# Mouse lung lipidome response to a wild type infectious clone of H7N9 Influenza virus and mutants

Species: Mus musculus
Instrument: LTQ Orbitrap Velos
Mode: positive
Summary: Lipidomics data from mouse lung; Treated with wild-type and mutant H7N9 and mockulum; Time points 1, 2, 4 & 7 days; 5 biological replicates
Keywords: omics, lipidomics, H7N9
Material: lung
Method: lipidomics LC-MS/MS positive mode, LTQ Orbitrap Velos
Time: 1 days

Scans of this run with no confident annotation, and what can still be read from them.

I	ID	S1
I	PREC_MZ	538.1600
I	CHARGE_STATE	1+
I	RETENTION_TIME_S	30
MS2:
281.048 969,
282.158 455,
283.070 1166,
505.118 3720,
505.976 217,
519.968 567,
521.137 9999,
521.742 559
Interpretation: Formula candidates: C27H28N3O7S+ (score 0.22, explains 76%); C21H29N3NaO12+ (score 0.08, explains 76%).

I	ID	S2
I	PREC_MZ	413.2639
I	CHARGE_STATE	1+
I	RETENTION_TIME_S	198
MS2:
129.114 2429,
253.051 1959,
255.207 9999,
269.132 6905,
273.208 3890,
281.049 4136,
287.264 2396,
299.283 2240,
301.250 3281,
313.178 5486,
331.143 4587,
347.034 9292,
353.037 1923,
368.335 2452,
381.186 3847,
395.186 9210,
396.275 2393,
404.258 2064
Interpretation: Ion formula C24H38NaO4+; adduct and structure open. This scan alone may not settle the call.

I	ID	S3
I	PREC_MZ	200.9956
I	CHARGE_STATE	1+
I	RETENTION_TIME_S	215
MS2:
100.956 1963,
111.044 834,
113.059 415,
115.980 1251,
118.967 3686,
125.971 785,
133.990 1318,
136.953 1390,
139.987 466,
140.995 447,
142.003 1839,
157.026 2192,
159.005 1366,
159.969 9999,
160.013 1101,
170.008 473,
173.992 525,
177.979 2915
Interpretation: Formula candidates: C6H5N2O4S+ (score 0.24, explains 35%).

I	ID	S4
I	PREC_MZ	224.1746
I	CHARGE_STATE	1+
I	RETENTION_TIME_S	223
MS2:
121.064 60 (C8H9O+ (C4H13N3 lost)),
165.054 232,
207.148 1202 (C12H19N2O+ (NH3 lost)),
224.174 9999 (C12H22N3O+ precursor)
Interpretation: Ion C12H22N3O+, likely [M+H]+ of C12H21N3O; structure open. Estimated probability 0.75.

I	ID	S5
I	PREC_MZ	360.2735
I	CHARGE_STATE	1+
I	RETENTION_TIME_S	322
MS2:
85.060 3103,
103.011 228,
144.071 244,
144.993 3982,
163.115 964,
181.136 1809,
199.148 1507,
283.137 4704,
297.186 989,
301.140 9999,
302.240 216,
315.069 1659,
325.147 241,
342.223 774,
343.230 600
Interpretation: Tentative composition C19H38NO5+. This scan alone may not settle the call. Some main peaks are unassigned, so the spectrum may be mixed.

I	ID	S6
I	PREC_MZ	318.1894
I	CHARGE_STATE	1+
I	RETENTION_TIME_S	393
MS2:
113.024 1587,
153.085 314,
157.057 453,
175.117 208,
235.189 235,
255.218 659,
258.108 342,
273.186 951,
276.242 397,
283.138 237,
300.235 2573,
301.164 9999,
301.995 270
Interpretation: Neutral losses: NH3 to 301.164. Formula candidates: C15H28NO6+ (score 0.31, explains 31%).

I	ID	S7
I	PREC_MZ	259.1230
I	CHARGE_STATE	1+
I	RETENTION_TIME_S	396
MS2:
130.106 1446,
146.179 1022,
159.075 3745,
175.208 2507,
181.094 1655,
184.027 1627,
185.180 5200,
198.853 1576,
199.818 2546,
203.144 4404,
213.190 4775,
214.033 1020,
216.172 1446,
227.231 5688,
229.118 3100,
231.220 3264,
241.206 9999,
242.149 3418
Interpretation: Unassigned.

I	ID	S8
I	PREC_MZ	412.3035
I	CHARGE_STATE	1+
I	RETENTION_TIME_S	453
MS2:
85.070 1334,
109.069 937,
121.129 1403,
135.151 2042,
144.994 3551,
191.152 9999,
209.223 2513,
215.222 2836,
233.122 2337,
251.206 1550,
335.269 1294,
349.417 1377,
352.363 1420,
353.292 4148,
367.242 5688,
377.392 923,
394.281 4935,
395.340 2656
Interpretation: Tentative composition C23H42NO5+. This scan alone may not settle the call.

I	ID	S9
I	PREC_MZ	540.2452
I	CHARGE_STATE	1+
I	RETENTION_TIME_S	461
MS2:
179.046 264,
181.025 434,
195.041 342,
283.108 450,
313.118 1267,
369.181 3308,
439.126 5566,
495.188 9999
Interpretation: Neutral losses: C2H7N to 495.188. Formula candidates: C23H44NO9P2+ (score 0.37, explains 100%).

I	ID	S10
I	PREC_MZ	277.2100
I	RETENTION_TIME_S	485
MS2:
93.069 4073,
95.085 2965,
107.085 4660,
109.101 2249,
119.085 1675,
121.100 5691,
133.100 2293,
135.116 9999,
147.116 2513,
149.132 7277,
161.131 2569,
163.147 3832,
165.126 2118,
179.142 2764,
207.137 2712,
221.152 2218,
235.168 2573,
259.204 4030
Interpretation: Formula candidates: C13H29N2O4+ (score 0.23, explains 78%).

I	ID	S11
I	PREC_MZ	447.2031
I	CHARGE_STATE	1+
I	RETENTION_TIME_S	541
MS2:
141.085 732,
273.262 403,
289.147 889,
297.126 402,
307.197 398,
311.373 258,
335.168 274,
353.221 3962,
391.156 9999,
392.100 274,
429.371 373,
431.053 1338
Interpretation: Formula candidates: C22H31N4O4S+ (score 0.20, explains 58%).

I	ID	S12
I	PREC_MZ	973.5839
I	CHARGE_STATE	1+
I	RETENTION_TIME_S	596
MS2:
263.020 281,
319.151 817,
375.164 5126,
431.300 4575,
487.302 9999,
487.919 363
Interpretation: Tentative composition C58H87O8P2+. Another ion of the same compound would help confirm this.

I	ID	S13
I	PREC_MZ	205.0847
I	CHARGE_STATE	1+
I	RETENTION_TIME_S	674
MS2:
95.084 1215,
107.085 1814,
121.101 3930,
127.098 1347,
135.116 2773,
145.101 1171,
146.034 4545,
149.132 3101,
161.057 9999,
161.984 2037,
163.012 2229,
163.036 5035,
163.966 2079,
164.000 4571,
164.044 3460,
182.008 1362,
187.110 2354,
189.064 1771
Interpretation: Tentative composition C12H13O3+. The call may need more than this one scan.

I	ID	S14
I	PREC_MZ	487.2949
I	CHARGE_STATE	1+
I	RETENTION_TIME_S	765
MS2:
100.112 1126,
135.020 369,
319.107 2158 (C17H20O4P+ (C12H24 lost)),
375.170 9999 (C21H28O4P+ (C8H16 lost)),
389.730 247,
431.132 206,
431.232 1401 (C25H36O4P+ (C4H8 lost)),
487.295 718 (C29H44O4P+ precursor)
Interpretation: Ion C29H44O4P+, likely [M+H]+ of C29H43O4P; structure open. Class: Organic phosphoric acids and derivatives. Estimated probability 0.76.
Structure candidates for C29H43O4P [M+H]+, most likely first: CC(C)(C)c1cc2c(c(C(C)(C)C)c1)OP(=O)(O)Oc1c(cc(C(C)(C)C)cc1C(C)(C)C)C2 (32%); something else (68%)

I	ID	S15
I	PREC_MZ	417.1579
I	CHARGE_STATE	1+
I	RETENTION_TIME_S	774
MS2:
117.009 1083,
145.049 241,
147.020 536 (C5H8O3P+),
147.116 1278 (C11H15+),
159.020 125 (C6H8O3P+),
161.132 156 (C12H17+),
165.030 476,
189.163 196 (C14H21+),
210.991 181 (C5H9O5P2+),
215.082 125 (C10H16O3P+),
215.142 328 (C15H19O+),
223.050 415 (C11H12O3P+ (C8H19O3P lost)),
229.001 1950 (C5H11O6P2+ (C14H20 lost)),
279.113 428 (C15H20O3P+ (C4H11O3P lost)),
305.032 443 (C11H15O6P2+ (C8H16 lost)),
339.252 119,
361.094 1285 (C15H23O6P2+ (C4H8 lost)),
417.157 9999 (C19H31O6P2+ precursor)
Interpretation: Ion C19H31O6P2+, likely [M+H]+ of C19H30O6P2; structure open. Estimated probability 0.81.
Structure candidates for C19H30O6P2 [M+H]+, most likely first: CC(C)(C)c1ccc(OP2OCC3(COP(O)OC3)CO2)c(C(C)(C)C)c1 (57%); something else (43%)

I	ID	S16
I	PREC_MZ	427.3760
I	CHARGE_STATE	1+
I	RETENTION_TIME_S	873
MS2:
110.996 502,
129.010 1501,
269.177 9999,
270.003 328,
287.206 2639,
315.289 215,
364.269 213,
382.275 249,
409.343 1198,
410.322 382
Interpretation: Ion formula C26H51O4+; adduct and structure open. This scan alone may not settle the call. Some main peaks are unassigned, so the spectrum may be mixed.

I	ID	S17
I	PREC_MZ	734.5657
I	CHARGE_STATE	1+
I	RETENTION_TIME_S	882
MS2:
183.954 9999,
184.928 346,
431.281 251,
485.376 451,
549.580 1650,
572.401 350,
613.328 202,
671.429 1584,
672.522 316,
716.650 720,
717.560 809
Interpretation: Tentative composition C40H81NO8P+.

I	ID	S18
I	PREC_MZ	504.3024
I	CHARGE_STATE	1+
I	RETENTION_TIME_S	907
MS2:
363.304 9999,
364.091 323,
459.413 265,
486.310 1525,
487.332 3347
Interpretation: Tentatively the lipid LPE 20:3 (C25H46NO7P, [M+H]+). This scan alone may not settle the call. Estimated probability 0.63.

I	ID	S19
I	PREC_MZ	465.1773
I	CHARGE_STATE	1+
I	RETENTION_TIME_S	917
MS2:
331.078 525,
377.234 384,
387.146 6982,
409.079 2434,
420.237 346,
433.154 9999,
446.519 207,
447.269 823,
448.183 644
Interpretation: Formula candidates: C29H25N2O4+ (score 0.34, explains 43%).

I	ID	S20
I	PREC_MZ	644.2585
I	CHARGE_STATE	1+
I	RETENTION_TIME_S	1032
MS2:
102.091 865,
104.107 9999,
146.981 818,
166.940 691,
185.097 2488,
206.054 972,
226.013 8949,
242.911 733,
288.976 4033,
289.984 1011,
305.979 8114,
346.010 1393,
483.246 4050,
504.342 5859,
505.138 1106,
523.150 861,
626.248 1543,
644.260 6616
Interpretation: Neutral losses: H2O to 626.248. Small ions: 104.107 C5H14NO+, 102.091 C5H12NO+. Commonly read as 104.107 (choline), though other structures fit.

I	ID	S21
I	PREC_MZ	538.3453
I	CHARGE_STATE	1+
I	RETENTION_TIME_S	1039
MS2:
104.106 4448 (C5H14NO+),
149.044 920 (C5H9O5+),
151.041 299,
184.072 9999 (C5H15NO4P+),
258.108 239,
281.050 751,
282.050 359,
283.047 697,
299.060 975,
300.061 395,
301.057 1140,
346.972 338,
361.024 218,
417.033 881,
419.850 461,
478.864 439,
520.336 852 (C26H51NO7P+ (H2O lost)),
538.346 1876 (C26H53NO8P+ precursor)
Interpretation: Probably LPC 18:1;O, C26H52NO8P, as [M+H]+. Estimated probability 0.89.

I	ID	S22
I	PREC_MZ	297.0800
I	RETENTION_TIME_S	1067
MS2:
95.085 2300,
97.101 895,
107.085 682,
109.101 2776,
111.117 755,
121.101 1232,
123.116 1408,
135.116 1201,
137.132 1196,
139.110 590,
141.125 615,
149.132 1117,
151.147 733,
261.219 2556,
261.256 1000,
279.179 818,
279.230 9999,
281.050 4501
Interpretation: Likely siloxane background ion. This scan alone may not settle the call. Estimated probability 0.89.

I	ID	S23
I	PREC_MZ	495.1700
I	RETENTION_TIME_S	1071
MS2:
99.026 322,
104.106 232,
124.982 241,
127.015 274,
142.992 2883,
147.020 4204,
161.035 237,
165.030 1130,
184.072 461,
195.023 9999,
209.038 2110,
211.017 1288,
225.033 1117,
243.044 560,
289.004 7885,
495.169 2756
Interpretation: Formula candidates: C19H32N2O11P+ (score 0.19, explains 95%).

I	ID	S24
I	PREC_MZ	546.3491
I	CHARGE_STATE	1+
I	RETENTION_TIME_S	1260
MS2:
100.112 285,
104.106 5136 (C5H14NO+),
146.981 1213 (C2H5NaO4P+),
341.303 774 (C21H41O3+),
487.277 9999 (C23H45NaO7P+ (C3H9N lost)),
546.349 871 (C26H54NNaO7P+ precursor)
Interpretation: Probably LPC 18:0, C26H54NO7P, as [M+Na]+. Estimated probability 0.83.

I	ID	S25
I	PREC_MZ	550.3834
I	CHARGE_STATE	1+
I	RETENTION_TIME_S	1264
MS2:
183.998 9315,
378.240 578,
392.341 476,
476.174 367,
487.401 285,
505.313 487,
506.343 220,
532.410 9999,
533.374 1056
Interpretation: Tentative composition C28H57NO7P+. This scan alone may not settle the call. Some main peaks are unassigned, so the spectrum may be mixed.
